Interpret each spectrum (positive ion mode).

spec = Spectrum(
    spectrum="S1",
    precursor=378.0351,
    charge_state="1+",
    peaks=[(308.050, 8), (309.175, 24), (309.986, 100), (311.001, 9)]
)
Reads as inorganic or metal-containing ion. This scan alone may not settle the call. Confidence 0.78. RT 45.1 min. Energy setting: 35.

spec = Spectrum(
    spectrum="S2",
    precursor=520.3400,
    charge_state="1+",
    peaks=[(184.074, 100), (502.326, 57, "C26H49NO6P+"), (503.379, 8)]
)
Probably LPC 18:2, C26H50NO7P, as [M+H]+. Confidence 0.72. RT 45.2 min. Energy setting: 35.

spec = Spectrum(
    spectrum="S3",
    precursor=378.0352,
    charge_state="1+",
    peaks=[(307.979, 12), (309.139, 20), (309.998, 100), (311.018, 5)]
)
Reads as inorganic or metal-containing ion. This scan alone may not settle the call. Confidence 0.78. RT 45.1 min. Energy setting: 35.

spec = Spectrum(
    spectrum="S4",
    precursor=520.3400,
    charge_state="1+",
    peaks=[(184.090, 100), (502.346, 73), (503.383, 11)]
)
Tentatively the lipid LPC 18:2 (C26H50NO7P, [M+H]+). This scan alone may not settle the call. Confidence 0.67. RT 45.2 min. Energy setting: 35.

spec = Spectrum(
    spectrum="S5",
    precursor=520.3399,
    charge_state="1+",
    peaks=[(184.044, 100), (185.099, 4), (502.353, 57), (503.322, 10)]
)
Ion formula probably C26H51NO7P+. This scan alone may not settle the call. Confidence 0.70. RT 45.3 min. Energy setting: 35.

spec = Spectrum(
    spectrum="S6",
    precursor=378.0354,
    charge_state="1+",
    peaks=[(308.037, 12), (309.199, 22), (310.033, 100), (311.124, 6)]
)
Reads as inorganic or metal-containing ion. This scan alone may not settle the call. Confidence 0.78. RT 45.4 min. Energy setting: 35.

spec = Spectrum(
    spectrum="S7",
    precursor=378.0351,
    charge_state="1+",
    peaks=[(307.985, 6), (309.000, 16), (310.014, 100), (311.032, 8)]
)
Reads as inorganic or metal-containing ion. This scan alone may not settle the call. Confidence 0.78. RT 45.0 min. Energy setting: 35.

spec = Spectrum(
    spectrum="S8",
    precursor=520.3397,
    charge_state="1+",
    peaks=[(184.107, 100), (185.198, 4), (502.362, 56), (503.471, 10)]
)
Composition C26H51NO7P+; not identified further. This scan alone may not settle the call. Some main peaks are unassigned, so the spectrum may be mixed. RT 45.1 min. Energy setting: 35.

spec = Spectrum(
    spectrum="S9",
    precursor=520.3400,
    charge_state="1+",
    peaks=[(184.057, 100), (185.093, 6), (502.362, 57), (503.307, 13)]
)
Composition C26H51NO7P+; not identified further. This scan alone may not settle the call. RT 45.2 min. Energy setting: 35.

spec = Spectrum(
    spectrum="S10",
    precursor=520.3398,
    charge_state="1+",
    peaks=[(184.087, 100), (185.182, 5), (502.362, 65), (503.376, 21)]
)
Tentatively the lipid LPC 18:2 (C26H50NO7P, [M+H]+). This scan alone may not settle the call. Confidence 0.67. RT 45.3 min. Energy setting: 35.

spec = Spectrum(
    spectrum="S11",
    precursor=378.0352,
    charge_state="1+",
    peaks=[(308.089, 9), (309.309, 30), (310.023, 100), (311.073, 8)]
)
Reads as inorganic or metal-containing ion. This scan alone may not settle the call. Confidence 0.78. RT 45.2 min. Energy setting: 35.

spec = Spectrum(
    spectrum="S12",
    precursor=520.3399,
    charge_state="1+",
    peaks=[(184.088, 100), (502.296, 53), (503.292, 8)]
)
Tentatively the lipid LPC 18:2 (C26H50NO7P, [M+H]+). This scan alone may not settle the call. Confidence 0.67. RT 45.1 min. Energy setting: 35.

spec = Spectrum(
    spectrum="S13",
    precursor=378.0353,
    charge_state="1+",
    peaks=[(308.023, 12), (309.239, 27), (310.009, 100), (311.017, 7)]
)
Reads as inorganic or metal-containing ion. This scan alone may not settle the call. Confidence 0.78. RT 45.2 min. Energy setting: 35.

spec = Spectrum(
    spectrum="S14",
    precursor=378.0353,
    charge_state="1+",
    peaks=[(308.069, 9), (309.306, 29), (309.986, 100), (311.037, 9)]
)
Reads as inorganic or metal-containing ion. This scan alone may not settle the call. Confidence 0.78. RT 45.3 min. Energy setting: 35.

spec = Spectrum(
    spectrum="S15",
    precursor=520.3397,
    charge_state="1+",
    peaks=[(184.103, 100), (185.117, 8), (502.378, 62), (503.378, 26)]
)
Composition C26H51NO7P+; not identified further. This scan alone may not settle the call. Some main peaks are unassigned, so the spectrum may be mixed. RT 45.4 min. Energy setting: 35.

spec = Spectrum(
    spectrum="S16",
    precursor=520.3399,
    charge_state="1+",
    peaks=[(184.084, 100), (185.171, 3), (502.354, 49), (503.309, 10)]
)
Ion formula probably C26H51NO7P+. This scan alone may not settle the call. Some main peaks are unassigned, so the spectrum may be mixed. RT 45.4 min. Energy setting: 35.

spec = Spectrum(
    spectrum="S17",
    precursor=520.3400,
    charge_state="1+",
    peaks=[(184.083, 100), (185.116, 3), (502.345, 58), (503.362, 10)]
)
Composition C26H51NO7P+; not identified further. This scan alone may not settle the call. RT 45.2 min. Energy setting: 35.

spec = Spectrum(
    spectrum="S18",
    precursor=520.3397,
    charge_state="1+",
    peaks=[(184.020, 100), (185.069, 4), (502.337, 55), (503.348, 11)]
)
Ion formula probably C26H51NO7P+. This scan alone may not settle the call. Some main peaks are unassigned, so the spectrum may be mixed. RT 45.2 min. Energy setting: 35.

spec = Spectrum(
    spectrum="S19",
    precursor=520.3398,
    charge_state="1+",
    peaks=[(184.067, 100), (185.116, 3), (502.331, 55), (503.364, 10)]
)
Tentatively the lipid LPC 18:2 (C26H50NO7P, [M+H]+). Some main peaks are unassigned, so the spectrum may be mixed. RT 45.3 min. Energy setting: 35.

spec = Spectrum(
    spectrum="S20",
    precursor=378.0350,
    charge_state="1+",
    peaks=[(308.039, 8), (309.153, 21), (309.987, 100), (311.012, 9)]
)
Reads as inorganic or metal-containing ion. This scan alone may not settle the call. Confidence 0.78. RT 45.4 min. Energy setting: 35.

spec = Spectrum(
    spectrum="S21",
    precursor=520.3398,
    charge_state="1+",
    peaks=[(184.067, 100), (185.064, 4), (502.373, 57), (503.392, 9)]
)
Ion formula probably C26H51NO7P+. This scan alone may not settle the call. Some main peaks are unassigned, so the spectrum may be mixed. RT 45.1 min. Energy setting: 35.

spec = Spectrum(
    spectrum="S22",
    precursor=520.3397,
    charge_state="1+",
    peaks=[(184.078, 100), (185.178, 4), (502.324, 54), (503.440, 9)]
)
Ion formula probably C26H51NO7P+. Some main peaks are unassigned, so the spectrum may be mixed. RT 45.1 min. Energy setting: 35.

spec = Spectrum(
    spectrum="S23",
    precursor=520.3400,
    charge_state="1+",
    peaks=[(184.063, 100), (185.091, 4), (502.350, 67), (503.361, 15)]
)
Ion formula probably C26H51NO7P+. This scan alone may not settle the call. Confidence 0.83. RT 45.3 min. Energy setting: 35.

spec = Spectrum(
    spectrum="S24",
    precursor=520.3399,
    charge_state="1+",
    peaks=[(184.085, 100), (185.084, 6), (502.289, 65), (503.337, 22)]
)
Ion formula probably C26H51NO7P+. This scan alone may not settle the call. Confidence 0.80. RT 45.3 min. Energy setting: 35.

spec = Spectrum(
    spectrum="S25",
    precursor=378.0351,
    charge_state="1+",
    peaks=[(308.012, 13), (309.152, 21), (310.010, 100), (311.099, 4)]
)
Reads as inorganic or metal-containing ion. This scan alone may not settle the call. Confidence 0.78. RT 45.0 min. Energy setting: 35.

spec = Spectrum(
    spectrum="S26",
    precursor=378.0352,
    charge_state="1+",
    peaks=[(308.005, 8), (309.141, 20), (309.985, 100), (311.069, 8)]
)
Reads as inorganic or metal-containing ion. This scan alone may not settle the call. Confidence 0.78. RT 45.4 min. Energy setting: 35.

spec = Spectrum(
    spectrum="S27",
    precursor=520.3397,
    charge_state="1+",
    peaks=[(184.108, 100, "C6H19NO3P+"), (185.170, 4), (502.333, 56, "C26H49NO6P+"), (503.344, 10)]
)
Tentatively the lipid LPC 18:2 (C26H50NO7P, [M+H]+). This scan alone may not settle the call. Confidence 0.61. RT 45.4 min. Energy setting: 35.

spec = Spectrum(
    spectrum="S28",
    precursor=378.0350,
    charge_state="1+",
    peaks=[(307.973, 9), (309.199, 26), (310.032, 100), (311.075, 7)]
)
Reads as inorganic or metal-containing ion. This scan alone may not settle the call. Confidence 0.78. RT 45.2 min. Energy setting: 35.

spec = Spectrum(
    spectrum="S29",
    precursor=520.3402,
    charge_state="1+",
    peaks=[(184.076, 100, "C12H10NO+"), (185.125, 3), (502.338, 57), (503.370, 11)]
)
Probably LPC 18:2, C26H50NO7P, as [M+H]+. Confidence 0.71. RT 45.4 min. Energy setting: 35.

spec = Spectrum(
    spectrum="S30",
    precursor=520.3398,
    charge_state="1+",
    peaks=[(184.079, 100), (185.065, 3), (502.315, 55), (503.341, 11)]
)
Composition C26H51NO7P+; not identified further. Some main peaks are unassigned, so the spectrum may be mixed. RT 45.0 min. Energy setting: 35.

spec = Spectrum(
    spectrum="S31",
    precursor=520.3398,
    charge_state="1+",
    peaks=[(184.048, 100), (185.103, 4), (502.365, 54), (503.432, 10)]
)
Composition C26H51NO7P+; not identified further. Class: Glycerophospholipids. This scan alone may not settle the call. Confidence 0.97. RT 45.3 min. Energy setting: 35.

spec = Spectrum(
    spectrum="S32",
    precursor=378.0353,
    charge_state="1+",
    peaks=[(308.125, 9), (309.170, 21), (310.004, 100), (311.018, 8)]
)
Reads as inorganic or metal-containing ion. This scan alone may not settle the call. Confidence 0.78. RT 45.3 min. Energy setting: 35.

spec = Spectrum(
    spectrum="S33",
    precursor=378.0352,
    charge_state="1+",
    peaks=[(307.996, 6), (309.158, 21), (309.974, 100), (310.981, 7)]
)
Reads as inorganic or metal-containing ion. Confidence 0.80. RT 45.3 min. Energy setting: 35.

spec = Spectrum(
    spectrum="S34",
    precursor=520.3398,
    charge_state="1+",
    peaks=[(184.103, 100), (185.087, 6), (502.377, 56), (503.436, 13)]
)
Composition C26H51NO7P+; not identified further. This scan alone may not settle the call. Confidence 0.97. RT 45.4 min. Energy setting: 35.

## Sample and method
Listed for the study as a whole: Jatropha curcas, blank sample
Instrument: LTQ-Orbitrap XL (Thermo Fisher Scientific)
Run details: dev stage: stage 2; isolate: KDRI2022_SE15_JC0002; organism: Jatropha curcas; tissue: fruit
Title: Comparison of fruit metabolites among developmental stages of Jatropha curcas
